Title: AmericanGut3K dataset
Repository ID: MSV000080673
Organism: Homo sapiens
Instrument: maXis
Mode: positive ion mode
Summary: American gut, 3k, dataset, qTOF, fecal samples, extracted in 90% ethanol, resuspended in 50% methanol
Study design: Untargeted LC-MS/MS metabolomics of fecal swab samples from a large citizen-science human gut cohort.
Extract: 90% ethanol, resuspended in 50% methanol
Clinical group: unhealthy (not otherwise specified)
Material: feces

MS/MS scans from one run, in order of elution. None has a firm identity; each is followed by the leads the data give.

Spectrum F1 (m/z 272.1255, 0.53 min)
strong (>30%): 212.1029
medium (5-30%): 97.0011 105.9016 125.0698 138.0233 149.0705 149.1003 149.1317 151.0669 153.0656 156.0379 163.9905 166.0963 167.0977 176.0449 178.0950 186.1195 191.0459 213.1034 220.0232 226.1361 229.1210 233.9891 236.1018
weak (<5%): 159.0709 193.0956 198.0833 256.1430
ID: Precursor loses C2H4O2 to 212.1029. Small ions: 149.1317 C11H17+. Formula: undetermined. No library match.

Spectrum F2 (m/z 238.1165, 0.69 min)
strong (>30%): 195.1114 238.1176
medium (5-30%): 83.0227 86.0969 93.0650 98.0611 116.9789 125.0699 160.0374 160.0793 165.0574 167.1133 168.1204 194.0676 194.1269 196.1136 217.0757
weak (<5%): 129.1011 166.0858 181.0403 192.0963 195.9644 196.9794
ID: Precursor loses HNCO to 195.1114. Small ions: 86.0969 C5H12N+. Formula: undetermined. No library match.

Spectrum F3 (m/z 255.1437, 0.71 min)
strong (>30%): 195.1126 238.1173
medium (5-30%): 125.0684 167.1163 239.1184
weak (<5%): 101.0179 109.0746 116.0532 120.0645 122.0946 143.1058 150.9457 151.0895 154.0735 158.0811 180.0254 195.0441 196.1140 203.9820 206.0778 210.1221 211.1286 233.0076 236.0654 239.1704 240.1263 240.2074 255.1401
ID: Precursor loses NH3 to 238.1173. Candidate ion formulas, none certain: C11H19N4O3+ 0.84. If right, neutral C11H18N4O3, [M+H]+. Under C11H19N4O3+: assigned ions: 238.1173 C11H16N3O3+, 210.1221 C10H16N3O2+, 195.1126 C10H15N2O2+. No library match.

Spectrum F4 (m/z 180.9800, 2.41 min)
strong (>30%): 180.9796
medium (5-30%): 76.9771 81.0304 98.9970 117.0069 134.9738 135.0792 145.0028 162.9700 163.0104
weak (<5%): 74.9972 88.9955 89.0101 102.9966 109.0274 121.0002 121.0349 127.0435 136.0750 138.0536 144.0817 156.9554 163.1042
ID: Precursor loses H2O to 162.9700, HCl to 145.0028, CH2O2 to 134.9738. Formula: undetermined. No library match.

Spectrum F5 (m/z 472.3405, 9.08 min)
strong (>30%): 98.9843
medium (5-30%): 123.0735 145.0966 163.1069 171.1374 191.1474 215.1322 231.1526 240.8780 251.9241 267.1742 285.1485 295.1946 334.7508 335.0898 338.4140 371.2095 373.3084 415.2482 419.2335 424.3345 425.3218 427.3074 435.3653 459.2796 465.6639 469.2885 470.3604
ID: Small ions: 163.1069 C6H15N2O3+, 145.0966 C6H13N2O2+. Formula: undetermined. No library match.
